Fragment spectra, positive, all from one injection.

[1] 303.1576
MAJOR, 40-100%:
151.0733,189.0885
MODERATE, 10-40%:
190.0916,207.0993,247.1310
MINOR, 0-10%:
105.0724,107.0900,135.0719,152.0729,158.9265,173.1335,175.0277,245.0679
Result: Likely formula C14H18N6O2 ([M+H]+, ion C14H19N6O2+). Class: Nucleoside and nucleotide analogues. Estimated probability 0.79. Elutes at 181 s.
Peak formulas, by exact mass: 247.1310 C11H15N6O+ (loss of C3H4O) | 207.0993 C8H11N6O+ (loss of C6H8O) | 189.0885 C8H9N6+ (loss of C6H10O2)

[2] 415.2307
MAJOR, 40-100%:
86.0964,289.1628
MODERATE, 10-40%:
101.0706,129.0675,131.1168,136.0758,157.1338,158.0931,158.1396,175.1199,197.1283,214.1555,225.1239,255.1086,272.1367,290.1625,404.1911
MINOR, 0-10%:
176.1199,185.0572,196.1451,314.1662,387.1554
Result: Fragments with one fitting formula: 157.1338 C8H17N2O+, 136.0758 C8H10NO+, 101.0706 C4H9N2O+, 86.0964 C5H12N+. No formula scored well. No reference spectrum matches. Elutes at 192 s.

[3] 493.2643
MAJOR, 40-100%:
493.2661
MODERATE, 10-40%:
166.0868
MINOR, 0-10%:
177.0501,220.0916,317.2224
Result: Tentatively Lurasidone, O=C1C2C3CCC(C3)C2C(=O)N1CC1CCCCC1CN1CCN(c2nsc3ccccc23)CC1 (C28H36N4O2S, [M+H]+). Estimated probability 0.68. Elutes at 337 s.
Peak formulas, by exact mass: 493.2661 C28H37N4O2S+ precursor | 317.2224 C19H29N2O2+ (loss of C9H8N2S) | 166.0868 C9H12NO2+
Structure candidates for C28H36N4O2S [M+H]+, most likely first: Lurasidone, O=C1C2C3CCC(C3)C2C(=O)N1CC1CCCCC1CN1CCN(c2nsc3ccccc23)CC1, p=0.68 | O=C1C2C3CCC(C3)C2C(=O)N1CC1CCCCC1CN1CCN(c2snc3ccccc23)CC1, p=0.10 | none of these, p=0.22

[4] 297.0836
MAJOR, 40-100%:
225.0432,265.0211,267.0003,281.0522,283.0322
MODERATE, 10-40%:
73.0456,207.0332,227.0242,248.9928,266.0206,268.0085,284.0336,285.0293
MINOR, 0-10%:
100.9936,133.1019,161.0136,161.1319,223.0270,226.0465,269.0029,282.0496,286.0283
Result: Fragments with one fitting formula: 133.1019 C10H13+. No formula scored well. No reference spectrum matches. Elutes at 399 s.

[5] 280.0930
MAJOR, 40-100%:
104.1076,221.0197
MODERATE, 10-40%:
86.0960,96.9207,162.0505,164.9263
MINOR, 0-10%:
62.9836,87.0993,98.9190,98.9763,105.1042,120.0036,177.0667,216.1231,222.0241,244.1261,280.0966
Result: Likely Glycero-3-phosphocholine, C[N+](C)(C)CCOP(=O)([O-])OCC(O)CO (C8H20NO6P, [M+Na]+). Class: Glycerophospholipids. Estimated probability 0.84. Elutes at 13 s.
Peak formulas, by exact mass: 221.0197 C5H11NaO6P+ (piece *CCOP(=O)([O-])OCC(O)CO) | 104.1076 C5H14NO+ choline | 86.0960 C5H12N+ (loss of C3H8NaO6P)
Structure candidates for C8H20NO6P [M+Na]+, most likely first: Glycero-3-phosphocholine, C[N+](C)(C)CCOP(=O)([O-])OCC(O)CO, p=0.84 | beta-glycerylphosphocholine, C[N+](C)(C)CCOP(=O)([O-])OC(CO)CO, p=0.03 | none of these, p=0.13

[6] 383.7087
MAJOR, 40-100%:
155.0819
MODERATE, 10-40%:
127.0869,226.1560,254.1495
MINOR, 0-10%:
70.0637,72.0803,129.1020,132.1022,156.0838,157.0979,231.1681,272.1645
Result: Fragments with one fitting formula: 127.0869 C6H11N2O+, 72.0803 C4H10N+. No formula scored well. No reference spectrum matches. Elutes at 205 s.

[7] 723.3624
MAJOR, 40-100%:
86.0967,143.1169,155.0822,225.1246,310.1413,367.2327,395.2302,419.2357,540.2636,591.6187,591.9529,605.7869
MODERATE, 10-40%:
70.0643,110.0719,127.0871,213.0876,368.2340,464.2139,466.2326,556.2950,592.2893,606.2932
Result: Fragments with one fitting formula: 127.0871 C6H11N2O+, 86.0967 C5H12N+, 70.0643 C4H8N+. No formula scored well. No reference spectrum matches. Elutes at 255 s.

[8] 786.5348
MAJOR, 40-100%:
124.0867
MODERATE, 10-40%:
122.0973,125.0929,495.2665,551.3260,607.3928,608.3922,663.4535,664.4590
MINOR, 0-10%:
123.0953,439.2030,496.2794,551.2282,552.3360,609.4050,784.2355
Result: Fragments with one fitting formula: 124.0867 C6H10N3+, 122.0973 C8H12N+. No formula scored well. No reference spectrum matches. Elutes at 703 s.

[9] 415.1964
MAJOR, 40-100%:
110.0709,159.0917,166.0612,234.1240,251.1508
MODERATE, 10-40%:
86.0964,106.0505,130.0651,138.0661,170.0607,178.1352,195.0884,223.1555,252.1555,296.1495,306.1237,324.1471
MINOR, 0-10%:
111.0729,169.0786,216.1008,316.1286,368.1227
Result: Fragments with one fitting formula: 159.0917 C10H11N2+, 138.0661 C6H8N3O+, 130.0651 C9H8N+, 110.0709 C5H8N3+, 106.0505 C3H8NO3+, 86.0964 C5H12N+. No formula scored well. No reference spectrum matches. Elutes at 200 s.

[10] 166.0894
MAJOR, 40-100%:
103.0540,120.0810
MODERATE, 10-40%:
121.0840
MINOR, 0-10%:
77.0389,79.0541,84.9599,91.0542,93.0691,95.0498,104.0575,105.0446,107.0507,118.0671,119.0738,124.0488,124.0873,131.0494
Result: No formula scored well. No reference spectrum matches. Elutes at 31 s.

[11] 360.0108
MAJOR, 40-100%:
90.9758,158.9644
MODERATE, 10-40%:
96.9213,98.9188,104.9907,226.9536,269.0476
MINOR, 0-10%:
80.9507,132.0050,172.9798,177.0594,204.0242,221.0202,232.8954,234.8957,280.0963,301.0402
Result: Reads as inorganic or metal-containing ion. Estimated probability 0.80. Elutes at 11 s.

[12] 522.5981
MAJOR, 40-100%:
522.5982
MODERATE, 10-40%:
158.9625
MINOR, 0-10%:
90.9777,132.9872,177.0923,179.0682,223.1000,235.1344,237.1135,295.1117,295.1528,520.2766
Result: Best ion formula, uncertain: C36H76N+. Elutes at 775 s.

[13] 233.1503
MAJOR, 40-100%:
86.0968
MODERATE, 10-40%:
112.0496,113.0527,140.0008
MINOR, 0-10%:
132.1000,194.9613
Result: Likely formula C10H20N2O4 ([M+H]+, ion C10H21N2O4+). Estimated probability 0.74. Elutes at 21 s.
Peak formulas, by exact mass: 86.0968 C5H12N+ (loss of C5H9NO4)

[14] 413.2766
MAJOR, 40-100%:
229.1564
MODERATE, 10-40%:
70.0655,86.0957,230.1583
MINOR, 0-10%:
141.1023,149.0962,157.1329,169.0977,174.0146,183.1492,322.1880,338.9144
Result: Likely formula C20H36N4O5 ([M+H]+, ion C20H37N4O5+). Elutes at 223 s.

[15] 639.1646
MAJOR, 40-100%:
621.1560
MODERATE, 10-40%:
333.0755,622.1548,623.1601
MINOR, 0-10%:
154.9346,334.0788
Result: Formula candidates: C39H27O9+ 0.58. If right, neutral C39H26O9, [M+H]+. If C39H27O9+: peaks explained: 621.1560 C39H25O8+, 333.0755 C20H13O5+. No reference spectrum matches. Elutes at 468 s.

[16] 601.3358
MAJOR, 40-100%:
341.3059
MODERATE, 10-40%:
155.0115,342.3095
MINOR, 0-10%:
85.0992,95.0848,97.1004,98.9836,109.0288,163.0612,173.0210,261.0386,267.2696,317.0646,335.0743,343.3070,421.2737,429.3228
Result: Likely the lipid LPI 18:0 (C27H53O12P, [M+H]+). Estimated probability 0.78. Elutes at 449 s.
Peak formulas, by exact mass: 341.3059 C21H41O3+ | 155.0115 C3H8O5P+ | 98.9836 H4O4P+

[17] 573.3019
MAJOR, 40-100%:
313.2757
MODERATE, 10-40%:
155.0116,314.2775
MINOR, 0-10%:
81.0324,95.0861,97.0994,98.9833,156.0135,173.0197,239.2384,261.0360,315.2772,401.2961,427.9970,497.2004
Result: Best ion formula, uncertain: C25H50O12P+. This scan alone may not settle the call. Estimated probability 0.52. Elutes at 410 s.
Peak formulas, by exact mass: 313.2757 C19H37O3+ | 98.9833 H4O4P+

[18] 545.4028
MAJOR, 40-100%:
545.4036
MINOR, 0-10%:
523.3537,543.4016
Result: Best ion formula, uncertain: C28H58NaO8+. This ion alone may not settle the call. Elutes at 509 s.

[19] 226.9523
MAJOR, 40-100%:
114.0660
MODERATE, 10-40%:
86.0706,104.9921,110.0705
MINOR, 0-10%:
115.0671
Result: No formula scored well. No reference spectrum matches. Elutes at 13 s.

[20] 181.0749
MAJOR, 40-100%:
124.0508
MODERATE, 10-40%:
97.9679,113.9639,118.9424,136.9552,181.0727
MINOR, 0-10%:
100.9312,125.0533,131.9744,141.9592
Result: Likely formula C7H8N4O2 ([M+H]+, ion C7H9N4O2+). Estimated probability 0.85. Elutes at 78 s.
Peak formulas, by exact mass: 181.0727 C7H9N4O2+ precursor | 124.0508 C5H6N3O+ (loss of C2H3NO)
Structure candidates for C7H8N4O2 [M+H]+, most likely first: Theophylline, Cn1c(=O)c2[nH]cnc2n(C)c1=O, p=0.26 | Paraxanthine, Cn1c(O)nc2ncn(C)c2c1=O, p=0.20 | none of these, p=0.54

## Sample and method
Source: Homo sapiens
Instrument: maXis
Study design: Human plasma from a cohort with HIV, AIDS and depression, plus healthy participants, was profiled to test a low-biomass untargeted metabolomics protocol. Groups are defined by health status, and extraction blanks are included.
Material: blood plasma
Clinical group: HIV infection
Method: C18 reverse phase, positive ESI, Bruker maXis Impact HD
Extract: ethanol-water (9:1)
Data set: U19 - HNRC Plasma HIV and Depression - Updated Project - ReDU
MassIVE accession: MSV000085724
